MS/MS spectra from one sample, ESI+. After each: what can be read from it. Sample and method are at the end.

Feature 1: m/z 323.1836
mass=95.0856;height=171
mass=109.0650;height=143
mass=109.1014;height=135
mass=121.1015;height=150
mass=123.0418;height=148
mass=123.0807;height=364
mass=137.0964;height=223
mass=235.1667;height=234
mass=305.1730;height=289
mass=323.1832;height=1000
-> Tentative composition C16H28NaO5+. A better scan would help confirm this. Confidence 0.81. RT = 4.1 min.
Peak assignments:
323.1832 C16H28NaO5+ (precursor)
305.1730 C16H26NaO4+
235.1667 C13H24NaO2+
137.0964 C9H13O+
123.0418 C5H8NaO2+
109.1014 C8H13+
109.0650 C7H9O+
95.0856 C7H11+
Ranked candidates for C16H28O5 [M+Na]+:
Berkeleylactone F, CC1OC(=O)C=CC(O)C(O)CCCCCCCCC1O, p=0.14
not listed, p=0.86

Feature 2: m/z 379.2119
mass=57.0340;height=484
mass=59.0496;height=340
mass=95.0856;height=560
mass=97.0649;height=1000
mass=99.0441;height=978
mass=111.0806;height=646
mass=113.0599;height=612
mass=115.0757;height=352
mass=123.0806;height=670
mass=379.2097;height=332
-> Candidate ion formulas, none certain: C21H31O6+, score 0.83. Under C21H31O6+: peaks explained: 115.0757 C6H11O2+, 113.0599 C6H9O2+, 111.0806 C7H11O+, 99.0441 C5H7O2+, 97.0649 C6H9O+, 95.0856 C7H11+, 59.0496 C3H7O+, 57.0340 C3H5O+. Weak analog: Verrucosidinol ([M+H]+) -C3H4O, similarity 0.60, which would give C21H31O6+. RT = 4.1 min

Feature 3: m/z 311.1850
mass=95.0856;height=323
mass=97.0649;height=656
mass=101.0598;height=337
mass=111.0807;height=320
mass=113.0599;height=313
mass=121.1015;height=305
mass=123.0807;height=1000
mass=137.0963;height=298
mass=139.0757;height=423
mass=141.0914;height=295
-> Tentative composition C17H27O5+. A better scan would help confirm this. Confidence 0.80. RT = 4.1 min.
Peak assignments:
141.0914 C8H13O2+
139.0757 C8H11O2+
137.0963 C9H13O+
113.0599 C6H9O2+
111.0807 C7H11O+
101.0598 C5H9O2+
97.0649 C6H9O+
95.0856 C7H11+

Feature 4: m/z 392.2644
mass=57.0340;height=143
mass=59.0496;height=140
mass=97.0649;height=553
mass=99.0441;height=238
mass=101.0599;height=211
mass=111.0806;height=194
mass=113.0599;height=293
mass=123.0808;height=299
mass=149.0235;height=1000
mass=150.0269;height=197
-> C19H38NO7+; most likely C19H34O7 as [M+NH4]+. No structure assigned. Confidence 0.89. RT = 4.1 min.
Peak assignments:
149.0235 C8H5O3+
113.0599 C6H9O2+
111.0806 C7H11O+
101.0599 C5H9O2+
99.0441 C5H7O2+
97.0649 C6H9O+
59.0496 C3H7O+
57.0340 C3H5O+

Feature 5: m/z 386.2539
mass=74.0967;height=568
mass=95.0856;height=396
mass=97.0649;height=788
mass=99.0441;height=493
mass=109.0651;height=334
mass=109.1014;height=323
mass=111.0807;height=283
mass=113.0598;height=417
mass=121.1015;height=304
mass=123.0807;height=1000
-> Tentative composition C20H36NO6+. Confidence 0.72. RT = 4.1 min.
Peak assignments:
113.0598 C6H9O2+
111.0807 C7H11O+
109.1014 C8H13+
109.0651 C7H9O+
99.0441 C5H7O2+
97.0649 C6H9O+
95.0856 C7H11+

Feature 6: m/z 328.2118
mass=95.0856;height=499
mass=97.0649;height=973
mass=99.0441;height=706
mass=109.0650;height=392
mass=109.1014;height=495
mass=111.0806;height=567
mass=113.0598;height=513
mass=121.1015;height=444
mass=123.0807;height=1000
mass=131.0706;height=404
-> Tentative composition C17H30NO5+. Another ion of the same compound would help confirm this. Confidence 0.77. RT = 4.1 min.
Peak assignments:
131.0706 C6H11O3+
113.0598 C6H9O2+
111.0806 C7H11O+
109.1014 C8H13+
109.0650 C7H9O+
99.0441 C5H7O2+
97.0649 C6H9O+
95.0856 C7H11+

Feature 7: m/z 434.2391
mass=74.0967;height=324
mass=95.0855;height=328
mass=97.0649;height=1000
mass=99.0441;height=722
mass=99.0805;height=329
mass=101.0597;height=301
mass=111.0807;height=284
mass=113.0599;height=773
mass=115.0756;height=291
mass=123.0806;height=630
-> Tentative composition C20H36NO9+. Confidence 0.62. RT = 4.1 min.
Peak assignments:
115.0756 C6H11O2+
113.0599 C6H9O2+
111.0807 C7H11O+
101.0597 C5H9O2+
99.0805 C6H11O+
99.0441 C5H7O2+
97.0649 C6H9O+
95.0855 C7H11+

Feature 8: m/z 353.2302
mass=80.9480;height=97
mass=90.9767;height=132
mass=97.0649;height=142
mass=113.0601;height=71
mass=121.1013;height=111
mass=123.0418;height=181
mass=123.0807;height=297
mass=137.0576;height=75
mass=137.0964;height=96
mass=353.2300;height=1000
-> C18H34NaO5+; most likely C18H34O5 as [M+Na]+. No structure assigned. A better scan would help confirm this. Confidence 0.76. RT = 4.1 min.
Peak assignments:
353.2300 C18H34NaO5+ (precursor)
137.0964 C9H13O+
137.0576 C6H10NaO2+
123.0418 C5H8NaO2+
113.0601 C6H9O2+
97.0649 C6H9O+

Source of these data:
Organism: Mus musculus
Mass spectrometer: Q Exactive
Preparation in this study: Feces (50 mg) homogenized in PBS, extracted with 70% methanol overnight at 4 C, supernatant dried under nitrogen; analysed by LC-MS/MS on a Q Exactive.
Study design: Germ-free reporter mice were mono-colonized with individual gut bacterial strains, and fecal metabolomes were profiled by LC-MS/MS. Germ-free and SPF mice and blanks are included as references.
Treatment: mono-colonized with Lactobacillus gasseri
Material: feces
Study: Mono-Colonized GF Reporter Mice
Tags: Germ-free, Mouse
